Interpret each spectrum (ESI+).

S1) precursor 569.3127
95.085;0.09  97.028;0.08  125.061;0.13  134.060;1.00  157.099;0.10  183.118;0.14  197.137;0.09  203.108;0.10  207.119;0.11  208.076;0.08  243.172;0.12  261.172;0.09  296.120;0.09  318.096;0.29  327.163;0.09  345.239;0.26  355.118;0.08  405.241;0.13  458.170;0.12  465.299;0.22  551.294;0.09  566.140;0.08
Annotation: Fragments with one fitting formula: 95.085 C7H11+. Formula: undetermined. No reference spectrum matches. Eluted at 3.9 min.

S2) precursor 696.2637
119.087;0.12  137.061;0.24  147.045;0.15  161.097;0.10  175.037;0.30  177.054;0.58[C10H9O3+]  178.054;0.15  201.054;0.12[C12H9O3+]  207.065;1.00[C11H11O4+]  209.090;0.11  277.079;0.09  302.108;0.09[C9H20NO10+]  309.182;0.12  325.105;0.10  327.197;0.09  328.156;0.64  328.195;0.11[C13H30NO8+]  329.154;0.10[C23H21O2+]  331.108;0.09  337.106;0.32[C20H17O5+]  355.125;0.11[C13H23O11+]  696.262;0.14[precursor]
Annotation: C36H42NO13+; most likely C36H41NO13 as [M+H]+. No structure assigned. This scan alone may not settle the call. Eluted at 4.0 min.

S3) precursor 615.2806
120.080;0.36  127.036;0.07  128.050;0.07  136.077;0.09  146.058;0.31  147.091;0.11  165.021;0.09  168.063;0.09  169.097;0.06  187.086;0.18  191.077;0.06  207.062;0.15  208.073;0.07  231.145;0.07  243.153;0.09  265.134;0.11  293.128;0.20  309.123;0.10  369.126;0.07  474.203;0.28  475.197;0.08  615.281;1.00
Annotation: Fragments with one fitting formula: 147.091 C9H11N2+, 128.050 C9H6N+, 120.080 C8H10N+. Commonly read as 120.080 (phenylalanine immonium), though other structures fit. Formula: undetermined. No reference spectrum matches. Eluted at 4.1 min.

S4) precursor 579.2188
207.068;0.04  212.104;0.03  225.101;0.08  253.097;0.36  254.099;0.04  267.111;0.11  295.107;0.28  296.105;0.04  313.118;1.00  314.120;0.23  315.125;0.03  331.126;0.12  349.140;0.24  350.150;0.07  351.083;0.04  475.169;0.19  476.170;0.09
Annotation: Tentative formulas, best first: C27H35N2O12+ 0.42. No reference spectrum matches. Eluted at 4.1 min.

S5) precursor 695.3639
137.059;0.31[C8H9O2+]  147.118;0.20[C11H15+]  155.070;0.27[C8H11O3+]  157.102;0.23[C12H13+]  159.115;0.23  167.071;0.25[C9H11O3+]  175.039;0.24[C10H7O3+]  177.055;0.35[C10H9O3+]  183.118;0.23[C14H15+]  199.149;0.27  201.126;0.19  207.064;0.29[C11H11O4+]  293.227;0.61[C22H29+]  311.237;0.22[C22H31O+]  337.107;0.26[C20H17O5+]  415.294;0.24  433.320;0.51  451.321;1.00[C30H43O3+]  452.328;0.40[C30H44O3+•]  519.259;0.60[C28H39O9+]  555.332;0.23[C33H47O7+]  693.257;0.20
Annotation: Ion formula probably C36H55O13+. Eluted at 4.2 min.

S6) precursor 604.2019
153.017;0.05[C7H5O4+]  255.135;0.10  258.076;0.20[C14H12NO4+]  270.077;0.38[C15H12NO4+]  271.077;0.07  282.075;0.13[C16H12NO4+]  284.090;0.08  285.098;0.05[C13H17O7+]  308.091;0.27[C18H14NO4+]  309.095;0.07  323.114;0.17[C16H19O7+]  324.122;0.05[C19H18NO4+]  338.138;0.86[C20H20NO4+]  339.143;0.20  345.242;0.08  349.142;0.08[C22H21O4+]  353.101;1.00[C20H17O6+]  354.106;0.25  356.149;0.19[C20H22NO5+]  357.153;0.08  439.178;0.07  604.200;0.12[precursor]
Annotation: C29H34NO13+; most likely C29H33NO13 as [M+H]+. No structure assigned. Eluted at 4.4 min.

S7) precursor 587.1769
153.019;0.23[C7H5O4+]  219.106;0.20  242.116;0.72[C12H18O5+•]  265.082;0.24  295.060;0.88[C17H11O5+]  296.065;0.20  297.077;0.23[C17H13O5+]  325.071;1.00[C18H13O6+]  326.078;0.21  327.156;0.52  335.093;0.22[C20H15O5+]  345.240;0.32  349.145;0.32  367.124;0.20[C14H23O11+]  381.134;0.74[C22H21O6+]  391.080;0.34[C22H15O7+]  423.182;0.36[C25H27O6+]  447.145;0.29[C26H23O7+]  551.148;0.35  569.165;0.90[C29H29O12+]  570.172;0.42[C29H30O12+•]  587.177;0.67[precursor]
Annotation: Ion formula probably C29H31O13+. Eluted at 4.5 min.

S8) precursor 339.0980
99.080;0.04  108.058;0.04  173.020;0.05[C5H5N2O5+]  177.055;0.05[C10H9O3+]  219.071;0.05  222.074;0.07  231.082;0.04[C17H11O+]  240.088;0.04  250.070;0.05[C12H12NO5+]  267.078;0.05  268.088;0.10  270.078;0.05  282.081;0.07  283.110;0.09  294.078;0.06  295.080;0.06  311.103;0.58[C17H15N2O4+]  315.117;0.05  324.094;0.05  335.089;0.04  337.097;0.05  339.097;1.00[precursor]
Annotation: Ion formula probably C18H15N2O5+. Eluted at 4.5 min.

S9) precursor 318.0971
102.028;0.03  123.080;0.05[C8H11O+]  172.048;0.03  181.092;0.04  186.074;0.03  227.062;0.04  229.073;0.09[C13H11NO3+•]  231.050;0.04  257.068;0.17[C14H11NO4+•]  258.072;0.03  259.094;0.07  269.142;0.03  274.075;0.04  284.059;0.04  285.065;0.39[C15H11NO5+•]  286.076;0.07  291.108;0.03  291.185;0.03  302.068;0.05  302.100;0.05  303.080;0.11  318.097;1.00[precursor]
Annotation: C16H16NO6+; most likely C16H15NO6 as [M+H]+. No structure assigned. Eluted at 4.5 min.
Chance of each structure for C16H15NO6 [M+H]+: COc1ccc2c(=O)c3c(O)cc(OC)c(O)c3n(C)c2c1O (0.07); 1,5,6-trihydroxy-2,3-dimethoxy-10-methylacridin-9-one, COc1cc2c(c(O)c1OC)c(=O)c1ccc(O)c(O)c1n2C (0.04); 1,3,6-trihydroxy-2,5-dimethoxy-10-methylacridin-9-one, COc1c(O)cc2c(c1O)c(=O)c1ccc(O)c(OC)c1n2C (0.03); not listed (0.86)

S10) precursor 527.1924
121.064;0.04  153.019;0.37[C7H5O4+]  154.026;0.03  157.064;0.11[C11H9O+]  171.045;0.15[C11H7O2+]  179.035;0.15[C9H7O4+]  221.060;0.04  225.052;0.04  229.083;0.04  235.076;0.04  239.106;0.12[C16H15O2+]  266.087;0.04  267.068;0.03  267.095;0.06  281.078;0.10  291.066;0.47[C18H11O4+]  292.071;0.13  297.070;0.11  298.087;0.04  309.073;0.11  365.138;1.00[C22H21O5+]  366.148;0.20[C22H22O5+•]
Annotation: C28H31O10+; most likely C28H30O10 as [M+H]+. No structure assigned. Eluted at 4.5 min.

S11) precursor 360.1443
163.155;0.03  167.075;0.04  188.040;0.03  213.069;0.03[C17H9+]  219.023;0.03  244.067;0.05  269.067;0.04  272.051;0.08  283.053;0.03  286.072;0.04[C15H12NO5+]  297.064;0.04  300.052;0.14  302.104;0.03  312.085;0.03  314.067;0.03  315.075;0.16  316.076;0.04  330.098;0.65[C17H16NO6+]  331.099;0.11  345.122;0.11[C18H19NO6+•]  358.090;0.04  360.144;1.00[precursor]
Annotation: C19H22NO6+; most likely C19H21NO6 as [M+H]+. No structure assigned. This scan alone may not settle the call. Eluted at 4.6 min.

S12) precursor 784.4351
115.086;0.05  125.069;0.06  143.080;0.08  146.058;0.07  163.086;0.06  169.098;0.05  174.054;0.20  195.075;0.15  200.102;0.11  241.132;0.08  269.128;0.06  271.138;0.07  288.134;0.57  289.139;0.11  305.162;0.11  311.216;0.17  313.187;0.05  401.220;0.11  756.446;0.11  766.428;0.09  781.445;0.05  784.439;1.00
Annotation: Fragments with one fitting formula: 115.086 C5H11N2O+. Formula: undetermined. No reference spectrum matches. Eluted at 4.6 min.

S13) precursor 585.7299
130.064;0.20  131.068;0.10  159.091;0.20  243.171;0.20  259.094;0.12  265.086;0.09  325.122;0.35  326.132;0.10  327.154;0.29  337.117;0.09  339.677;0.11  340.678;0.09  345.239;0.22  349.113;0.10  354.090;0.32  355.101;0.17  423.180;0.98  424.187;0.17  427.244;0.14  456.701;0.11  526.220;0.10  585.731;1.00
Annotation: Fragments with one fitting formula: 159.091 C10H11N2+. Commonly read as 159.091 (tryptophan immonium), though other structures fit. Formula: undetermined. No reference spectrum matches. Eluted at 4.7 min.

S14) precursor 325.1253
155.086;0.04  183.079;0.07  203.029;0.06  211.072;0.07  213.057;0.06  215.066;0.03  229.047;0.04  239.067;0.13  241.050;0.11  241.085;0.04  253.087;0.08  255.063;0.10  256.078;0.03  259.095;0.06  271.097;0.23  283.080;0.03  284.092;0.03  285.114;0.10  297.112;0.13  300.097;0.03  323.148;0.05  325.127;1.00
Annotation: Reads as metal adduct ion. Eluted at 4.7 min.

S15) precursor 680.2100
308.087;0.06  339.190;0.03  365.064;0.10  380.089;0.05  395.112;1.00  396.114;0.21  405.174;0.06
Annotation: Tentative formulas, best first: C33H34N3O13+ 0.09. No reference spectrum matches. Eluted at 4.9 min.

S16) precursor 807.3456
120.084;0.22  159.092;0.88[C10H11N2+]  170.060;0.37[C11H8NO+]  229.093;0.22[C8H13N4O4+]  229.134;0.21[C14H17N2O+]  261.137;0.14[C15H19NO3+•]  274.115;0.27[C9H16N5O5+]  275.139;0.16[C15H19N2O3+]  300.134;0.13[C16H18N3O3+]  385.150;0.50  428.194;0.21[C21H26N5O5+]  443.173;0.42  456.187;0.19[C22H26N5O6+]  474.204;0.24  621.264;0.59  622.283;0.16  762.326;0.20[C41H44N7O8+]  779.352;0.19[C41H47N8O8+]  789.338;0.15[C42H45N8O8+]  790.337;0.14  803.428;0.18  807.351;1.00[precursor]
Annotation: Ion formula probably C42H47N8O9+. This scan alone may not settle the call. Eluted at 5.0 min.

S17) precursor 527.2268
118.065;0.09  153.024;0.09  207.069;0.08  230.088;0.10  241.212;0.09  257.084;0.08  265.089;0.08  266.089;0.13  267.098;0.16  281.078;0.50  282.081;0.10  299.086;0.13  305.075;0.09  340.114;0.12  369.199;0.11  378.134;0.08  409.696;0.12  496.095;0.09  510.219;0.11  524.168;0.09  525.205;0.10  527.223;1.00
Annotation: Ion formula probably C27H36NaO9+. This scan alone may not settle the call. Eluted at 5.0 min.

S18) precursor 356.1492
191.071;0.04  240.064;0.09  242.081;0.06[C14H12NO3+]  256.058;0.05  256.097;0.04[C15H14NO3+]  258.077;0.06[C14H12NO4+]  266.081;0.03[C16H12NO3+]  268.057;0.03  270.076;0.50[C15H12NO4+]  271.081;0.11  272.085;0.05  282.077;0.07[C16H12NO4+]  284.092;0.06[C16H14NO4+]  285.102;0.07  292.096;0.03[C18H14NO3+]  294.074;0.05  306.111;0.03[C19H16NO3+]  308.095;0.09  323.116;0.06[C19H17NO4+•]  324.124;0.04[C19H18NO4+]  338.140;0.17[C20H20NO4+]  356.149;1.00[precursor]
Annotation: [M+H]+ of C20H21NO5; a weak lead is Marshmine, C=C(C)C(O)Cc1c(OC)cc(O)c2c(=O)c3cccc(O)c3n(C)c12 or something close to it. Class: Quinolines and derivatives. Eluted at 5.2 min.
Chance of each structure for C20H21NO5 [M+H]+: Marshmine, C=C(C)C(O)Cc1c(OC)cc(O)c2c(=O)c3cccc(O)c3n(C)c12 (0.34); COc1cc2c(c3c(=O)c4cccc(O)c4n(C)c13)OC(C)(C)C(O)C2 (in silico) (0.03); not listed (0.63)

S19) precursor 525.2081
105.034;0.15[C7H5O+]  106.035;0.03  202.023;0.02  207.060;0.02  209.154;0.02[C13H21O2+]  229.092;0.03[C7H17O8+]  245.086;0.02[C7H17O9+]  259.100;0.02  265.086;0.29[C17H13O3+]  267.101;0.04[C17H15O3+]  275.081;0.02  281.081;0.13[C17H13O4+]  282.091;0.02  285.049;0.02  285.072;0.03[C14H14NaO5+]  299.050;0.02  299.086;0.03  323.094;0.02  331.112;0.02  403.150;0.02[C23H24NaO5+]  481.215;0.02  525.212;1.00[precursor]
Annotation: C27H34NaO9+; most likely C27H34O9 as [M+Na]+. No structure assigned. Another ion of the same compound would help confirm this. Eluted at 5.2 min.

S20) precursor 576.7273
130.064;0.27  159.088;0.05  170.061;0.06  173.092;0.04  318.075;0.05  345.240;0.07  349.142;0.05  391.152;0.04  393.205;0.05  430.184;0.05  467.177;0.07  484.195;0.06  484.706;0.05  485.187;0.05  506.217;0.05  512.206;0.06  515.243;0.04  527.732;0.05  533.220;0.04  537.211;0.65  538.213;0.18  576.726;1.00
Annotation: Fragments with one fitting formula: 173.092 C7H13N2O3+, 130.064 C9H8N+. Commonly read as 130.064 (indole methylene), though other structures fit. Formula: undetermined. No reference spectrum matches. Eluted at 5.3 min.

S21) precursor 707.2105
145.059;0.07  145.103;0.09  177.056;0.09  181.098;0.06  191.041;0.07  251.067;0.19[C14H12NaO3+]  321.101;0.06  323.135;0.11  328.146;0.06  365.100;1.00[C19H18NaO6+]  365.165;0.07  366.102;0.33  367.234;0.06  369.110;0.08[C22H18NaO4+]  384.123;0.06  411.107;0.23  438.673;0.07  476.142;0.10  597.131;0.07  704.379;0.10  705.390;0.07  705.441;0.07
Annotation: [2M+Na]+ of C19H18O6; a weak lead is 6-Demethoxytangeretin, COc1ccc(-c2cc(=O)c3c(OC)cc(OC)c(OC)c3o2)cc1 or something close to it. Another ion of the same compound would help confirm this. Eluted at 5.3 min.

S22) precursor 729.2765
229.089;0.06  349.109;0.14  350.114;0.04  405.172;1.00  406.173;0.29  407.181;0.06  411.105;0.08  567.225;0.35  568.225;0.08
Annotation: Losses from the precursor: C6H10O5 to 567.225, C12H20O10 to 405.172. Formula: undetermined. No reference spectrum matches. Eluted at 5.4 min.

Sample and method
Sample origin: Citrus sinensis
MS platform: maXis 4G
Preparation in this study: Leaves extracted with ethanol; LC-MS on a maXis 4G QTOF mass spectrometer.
Method: maXis 4G LC-MS
Material: leaf
Extract: ethanol
Data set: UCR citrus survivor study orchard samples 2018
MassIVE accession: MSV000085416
